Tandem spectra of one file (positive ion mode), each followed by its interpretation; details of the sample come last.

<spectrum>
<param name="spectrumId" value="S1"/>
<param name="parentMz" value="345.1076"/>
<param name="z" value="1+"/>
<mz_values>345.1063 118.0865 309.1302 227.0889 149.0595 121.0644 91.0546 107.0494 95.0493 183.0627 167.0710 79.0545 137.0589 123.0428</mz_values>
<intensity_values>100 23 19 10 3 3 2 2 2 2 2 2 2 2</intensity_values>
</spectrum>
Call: Low-mass fragments fit 167.0710 C9H11O3+, 118.0865 C5H12NO2+, 107.0494 C7H7O+, 95.0493 C6H7O+, 91.0546 C7H7+, 79.0545 C6H7+. No formula scored well. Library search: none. Retention 5.0 min.

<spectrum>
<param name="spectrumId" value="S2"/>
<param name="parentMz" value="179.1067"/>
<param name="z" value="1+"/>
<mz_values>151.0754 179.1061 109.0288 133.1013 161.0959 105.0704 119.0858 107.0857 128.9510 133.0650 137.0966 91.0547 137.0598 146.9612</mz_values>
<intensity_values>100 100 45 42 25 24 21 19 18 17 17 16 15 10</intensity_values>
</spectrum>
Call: C11H15O2+; most likely C11H14O2 as [M+H]+. No structure assigned. Retention 5.0 min.
Fragment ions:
- m/z 91.0547 C7H7+ (C4H8O2 lost)
- m/z 105.0704 C8H9+ (C3H6O2 lost)
- m/z 107.0857 C8H11+ (C3H4O2 lost)
- m/z 109.0288 C6H5O2+ (C5H10 lost)
- m/z 119.0858 C9H11+ (C2H4O2 lost)
- m/z 133.0650 C9H9O+ (C2H6O lost)
- m/z 133.1013 C10H13+ (CH2O2 lost)
- m/z 137.0598 C8H9O2+ (C3H6 lost)
- m/z 137.0966 C9H13O+ (C2H2O lost)
- m/z 151.0754 C9H11O2+ (C2H4 lost)
- m/z 161.0959 C11H13O+ (H2O lost)
- m/z 179.1061 C11H15O2+ (precursor)

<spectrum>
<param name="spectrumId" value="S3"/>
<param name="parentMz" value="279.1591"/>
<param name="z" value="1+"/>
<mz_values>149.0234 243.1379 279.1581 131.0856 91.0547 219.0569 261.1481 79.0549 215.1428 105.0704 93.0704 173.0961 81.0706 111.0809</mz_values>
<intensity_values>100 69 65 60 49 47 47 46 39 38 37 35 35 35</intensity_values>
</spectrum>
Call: A weak lead: FA 16:5;O2, C16H22O4, [M+H]+. Retention 5.1 min.
Fragment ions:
- m/z 79.0549 C6H7+
- m/z 81.0706 C6H9+ (C10H14O4 lost)
- m/z 91.0547 C7H7+ (C9H16O4 lost)
- m/z 93.0704 C7H9+ (C9H14O4 lost)
- m/z 105.0704 C8H9+ (C8H14O4 lost)
- m/z 111.0809 C7H11O+ (C9H12O3 lost)
- m/z 131.0856 C10H11+ (C6H12O4 lost)
- m/z 149.0234 C8H5O3+ (C8H18O lost)
- m/z 173.0961 C12H13O+ (C4H10O3 lost)
- m/z 215.1428 C15H19O+ (CH2O2 + H2O lost)
- m/z 243.1379 C16H19O2+ (2 H2O lost)
- m/z 279.1581 C16H23O4+ (precursor)

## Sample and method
Organism or sample type: Pseudo-nitzschia antarctica
Instrument: Q Exactive
Sample metadata: extract: 20% methanol; material: cell extract; method: Q Exactive, positive mode, top5 DDA
Study: Pseudonitzschia Cell Extracts 191228
